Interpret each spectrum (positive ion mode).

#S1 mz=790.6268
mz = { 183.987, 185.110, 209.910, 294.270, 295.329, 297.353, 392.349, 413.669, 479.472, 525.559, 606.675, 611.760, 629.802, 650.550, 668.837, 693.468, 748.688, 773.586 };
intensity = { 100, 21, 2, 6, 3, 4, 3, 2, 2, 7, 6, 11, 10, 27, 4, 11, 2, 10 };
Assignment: Best ion formula, uncertain: C44H89NO8P+. Retention 3633 s.

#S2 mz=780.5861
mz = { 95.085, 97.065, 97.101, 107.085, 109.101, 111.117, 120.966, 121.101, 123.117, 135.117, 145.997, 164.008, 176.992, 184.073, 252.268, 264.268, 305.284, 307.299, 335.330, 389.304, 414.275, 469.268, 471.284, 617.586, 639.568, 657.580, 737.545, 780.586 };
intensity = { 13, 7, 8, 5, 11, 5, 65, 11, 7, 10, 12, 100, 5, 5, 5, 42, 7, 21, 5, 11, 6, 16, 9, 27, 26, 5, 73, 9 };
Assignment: Neutral losses: C2H8NO4P to 639.568. Fragments with one fitting formula: 135.117 C10H15+, 123.117 C9H15+, 121.101 C9H13+, 109.101 C8H13+, 97.101 C7H13+, 97.065 C6H9O+, 95.085 C7H11+. Retention 3780 s.

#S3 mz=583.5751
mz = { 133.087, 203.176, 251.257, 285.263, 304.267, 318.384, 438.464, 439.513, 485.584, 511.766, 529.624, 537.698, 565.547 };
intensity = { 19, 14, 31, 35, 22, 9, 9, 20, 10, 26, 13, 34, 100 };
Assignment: Best ion formula, uncertain: C36H75N2O3+. Another ion of the same compound would help confirm this. Retention 3957 s.

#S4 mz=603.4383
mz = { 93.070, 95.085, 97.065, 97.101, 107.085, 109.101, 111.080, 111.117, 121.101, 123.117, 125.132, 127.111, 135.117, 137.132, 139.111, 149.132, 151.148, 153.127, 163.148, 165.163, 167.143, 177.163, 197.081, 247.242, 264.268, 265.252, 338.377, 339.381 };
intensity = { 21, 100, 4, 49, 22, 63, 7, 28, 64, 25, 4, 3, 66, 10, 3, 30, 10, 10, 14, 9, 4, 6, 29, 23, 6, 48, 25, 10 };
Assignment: Candidate ion formulas, none certain: C40H59O4+, score 0.72. If right, neutral C40H58O4, [M+H]+. Under C40H59O4+: fragment formulas: 265.252 C18H33O+, 247.242 C18H31+, 197.081 C10H13O4+, 177.163 C13H21+, 165.163 C12H21+, 163.148 C12H19+, 153.127 C10H17O+, 151.148 C11H19+, 149.132 C11H17+, 137.132 C10H17+, 135.117 C10H15+, 123.117 C9H15+, 121.101 C9H13+, 111.117 C8H15+, 111.080 C7H11O+, 109.101 C8H13+, 107.085 C8H11+, 97.101 C7H13+, 95.085 C7H11+, 93.070 C7H9+. Retention 4066 s.

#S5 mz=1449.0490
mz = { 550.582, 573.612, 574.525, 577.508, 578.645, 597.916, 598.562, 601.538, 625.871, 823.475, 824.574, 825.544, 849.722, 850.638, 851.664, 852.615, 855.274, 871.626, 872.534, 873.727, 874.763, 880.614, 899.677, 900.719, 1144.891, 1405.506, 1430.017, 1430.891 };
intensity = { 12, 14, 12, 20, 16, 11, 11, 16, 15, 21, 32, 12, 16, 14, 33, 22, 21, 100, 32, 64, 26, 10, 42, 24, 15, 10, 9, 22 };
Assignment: Best ion formula, uncertain: C79H152NO17P2+. Some main peaks are unassigned, so the spectrum may be mixed. Retention 4076 s.

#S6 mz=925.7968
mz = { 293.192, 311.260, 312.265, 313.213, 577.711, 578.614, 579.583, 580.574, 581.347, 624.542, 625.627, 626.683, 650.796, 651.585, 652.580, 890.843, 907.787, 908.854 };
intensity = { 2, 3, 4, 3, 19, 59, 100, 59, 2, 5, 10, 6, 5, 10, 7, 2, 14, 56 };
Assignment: Best ion formula, uncertain: C63H105O4+. Retention 4218 s.

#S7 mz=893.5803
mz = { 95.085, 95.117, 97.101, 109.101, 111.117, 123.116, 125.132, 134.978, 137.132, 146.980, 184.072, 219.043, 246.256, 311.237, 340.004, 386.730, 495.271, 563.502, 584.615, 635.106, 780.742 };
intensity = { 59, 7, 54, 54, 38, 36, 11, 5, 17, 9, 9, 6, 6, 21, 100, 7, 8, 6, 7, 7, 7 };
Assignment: Fragments with one fitting formula: 137.132 C10H17+, 125.132 C9H17+, 123.116 C9H15+, 111.117 C8H15+, 109.101 C8H13+, 97.101 C7H13+, 95.085 C7H11+. Retention 4249 s.

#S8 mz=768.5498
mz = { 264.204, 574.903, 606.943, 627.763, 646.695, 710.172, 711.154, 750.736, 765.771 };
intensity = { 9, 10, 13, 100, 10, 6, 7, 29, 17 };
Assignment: Best ion formula, uncertain: C43H79NO8P+. Retention 4340 s.

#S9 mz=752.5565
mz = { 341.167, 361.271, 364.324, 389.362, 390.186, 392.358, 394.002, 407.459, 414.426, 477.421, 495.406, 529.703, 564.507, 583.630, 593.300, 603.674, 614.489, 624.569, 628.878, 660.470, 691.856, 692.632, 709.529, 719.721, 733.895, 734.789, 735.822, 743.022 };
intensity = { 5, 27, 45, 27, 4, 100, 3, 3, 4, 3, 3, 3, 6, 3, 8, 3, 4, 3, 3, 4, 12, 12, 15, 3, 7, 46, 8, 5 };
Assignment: Best ion formula, uncertain: C43H79NO7P+. Retention 4477 s.

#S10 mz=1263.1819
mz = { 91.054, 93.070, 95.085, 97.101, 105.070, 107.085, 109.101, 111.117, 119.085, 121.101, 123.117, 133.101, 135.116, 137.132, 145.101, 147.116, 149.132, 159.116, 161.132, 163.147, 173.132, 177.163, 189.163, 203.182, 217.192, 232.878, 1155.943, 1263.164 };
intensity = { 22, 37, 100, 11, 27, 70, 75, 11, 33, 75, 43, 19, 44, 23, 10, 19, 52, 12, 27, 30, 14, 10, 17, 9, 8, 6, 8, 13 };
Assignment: Fragments with one fitting formula: 173.132 C13H17+, 163.147 C12H19+, 161.132 C12H17+, 159.116 C12H15+, 149.132 C11H17+, 147.116 C11H15+, 145.101 C11H13+, 137.132 C10H17+, 135.116 C10H15+, 133.101 C10H13+, 123.117 C9H15+, 121.101 C9H13+, 119.085 C9H11+, 111.117 C8H15+, 109.101 C8H13+, 107.085 C8H11+, 105.070 C8H9+, 97.101 C7H13+, 95.085 C7H11+, 93.070 C7H9+, 91.054 C7H7+. Often a marker: 91.054 (benzyl or tropylium); isomers are possible. Retention 4500 s.

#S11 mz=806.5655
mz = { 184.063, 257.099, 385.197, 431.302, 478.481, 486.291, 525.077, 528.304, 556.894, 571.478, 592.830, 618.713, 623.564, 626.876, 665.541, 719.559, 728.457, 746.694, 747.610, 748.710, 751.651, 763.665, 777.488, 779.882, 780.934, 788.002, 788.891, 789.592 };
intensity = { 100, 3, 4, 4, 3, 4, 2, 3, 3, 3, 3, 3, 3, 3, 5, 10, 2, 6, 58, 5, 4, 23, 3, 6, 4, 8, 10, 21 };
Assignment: Best ion formula, uncertain: C46H81NO8P+. Retention 4737 s.

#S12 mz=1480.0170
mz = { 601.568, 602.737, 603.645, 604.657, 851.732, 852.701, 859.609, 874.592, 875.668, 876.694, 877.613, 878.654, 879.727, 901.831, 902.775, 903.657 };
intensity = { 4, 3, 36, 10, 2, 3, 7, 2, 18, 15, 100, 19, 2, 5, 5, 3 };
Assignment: Best ion formula, uncertain: C81H150NaO17P2+. A better scan would help confirm this. Some main peaks are unassigned, so the spectrum may be mixed. Retention 4798 s.

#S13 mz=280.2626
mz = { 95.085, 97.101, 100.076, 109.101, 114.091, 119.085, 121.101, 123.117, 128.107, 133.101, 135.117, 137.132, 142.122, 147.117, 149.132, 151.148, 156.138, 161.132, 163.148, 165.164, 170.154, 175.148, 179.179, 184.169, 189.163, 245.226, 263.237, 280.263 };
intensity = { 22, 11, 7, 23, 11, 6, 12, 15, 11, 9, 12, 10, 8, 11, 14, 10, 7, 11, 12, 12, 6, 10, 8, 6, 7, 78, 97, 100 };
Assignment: Probably FA 18:2 amide, C18H33NO, as [M+H]+. Retention 4879 s.
Fragment ions: 280.263 C18H34NO+ precursor | 263.237 C18H31O+ loss of NH3 | 245.226 C18H29+ loss of H2O + NH3 | 184.169 C11H22NO+ loss of C7H12 | 179.179 C13H23+ | 170.154 C10H20NO+ | 165.164 C12H21+ | 163.148 C12H19+ | 156.138 C9H18NO+ | 151.148 C11H19+ | 149.132 C11H17+ | 147.117 C11H15+ | 142.122 C8H16NO+ | 137.132 C10H17+ | 135.117 C10H15+ | 133.101 C10H13+ | 128.107 C7H14NO+ | 123.117 C9H15+ | 121.101 C9H13+ | 119.085 C9H11+ | 114.091 C6H12NO+ | 109.101 C8H13+ | 100.076 C5H10NO+ | 97.101 C7H13+ | 95.085 C7H11+

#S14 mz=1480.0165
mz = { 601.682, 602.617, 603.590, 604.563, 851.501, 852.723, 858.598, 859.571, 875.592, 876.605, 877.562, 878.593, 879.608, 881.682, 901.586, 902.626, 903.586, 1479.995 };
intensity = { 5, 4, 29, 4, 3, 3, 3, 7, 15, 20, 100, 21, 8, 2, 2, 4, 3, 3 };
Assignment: Best ion formula, uncertain: C81H150NaO17P2+. A better scan would help confirm this. Some main peaks are unassigned, so the spectrum may be mixed. Retention 4933 s.

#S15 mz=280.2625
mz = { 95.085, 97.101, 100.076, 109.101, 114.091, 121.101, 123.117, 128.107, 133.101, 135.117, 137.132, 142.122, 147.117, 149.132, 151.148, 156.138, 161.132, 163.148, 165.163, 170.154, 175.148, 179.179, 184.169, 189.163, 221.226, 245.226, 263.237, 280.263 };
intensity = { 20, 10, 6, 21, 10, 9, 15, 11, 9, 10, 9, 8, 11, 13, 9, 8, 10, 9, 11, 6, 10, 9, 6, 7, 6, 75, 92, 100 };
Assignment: Ion C18H34NO+, likely [M+H]+ of C18H33NO; structure open. Retention 4946 s.
Fragment ions: 280.263 C18H34NO+ precursor | 263.237 C18H31O+ loss of NH3 | 245.226 C18H29+ loss of H2O + NH3 | 221.226 C16H29+ loss of C2H5NO | 184.169 C11H22NO+ loss of C7H12 | 179.179 C13H23+ | 170.154 C10H20NO+ | 165.163 C12H21+ | 163.148 C12H19+ | 156.138 C9H18NO+ | 151.148 C11H19+ | 149.132 C11H17+ | 147.117 C11H15+ | 142.122 C8H16NO+ | 137.132 C10H17+ | 135.117 C10H15+ | 133.101 C10H13+ | 128.107 C7H14NO+ | 123.117 C9H15+ | 121.101 C9H13+ | 114.091 C6H12NO+ | 109.101 C8H13+ | 100.076 C5H10NO+ | 97.101 C7H13+ | 95.085 C7H11+

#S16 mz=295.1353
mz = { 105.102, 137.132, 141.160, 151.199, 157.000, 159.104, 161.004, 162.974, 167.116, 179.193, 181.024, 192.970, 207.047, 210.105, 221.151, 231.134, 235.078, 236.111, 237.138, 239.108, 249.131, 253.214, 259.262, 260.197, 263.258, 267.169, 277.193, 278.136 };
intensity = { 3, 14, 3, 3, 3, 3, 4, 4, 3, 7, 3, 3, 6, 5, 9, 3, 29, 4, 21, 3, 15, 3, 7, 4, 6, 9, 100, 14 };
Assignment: Neutral losses: CH2O2 to 249.131. Fragments with one fitting formula: 137.132 C10H17+. Retention 5204 s.

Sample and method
Organism: Mus musculus
MS platform: LTQ Orbitrap Velos
Preparation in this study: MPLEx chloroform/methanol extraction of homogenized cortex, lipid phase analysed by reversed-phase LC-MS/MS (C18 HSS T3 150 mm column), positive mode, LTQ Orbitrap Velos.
Material: brain cortex
Extract: MPLEx chloroform/methanol, lipid phase
Time: 2 days
Strain: C57BL/6J
Method: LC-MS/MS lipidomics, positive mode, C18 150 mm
Treatment: West Nile virus E218A mutant
Project: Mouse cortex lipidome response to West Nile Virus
Keywords: omics, lipidomics, WNV
MassIVE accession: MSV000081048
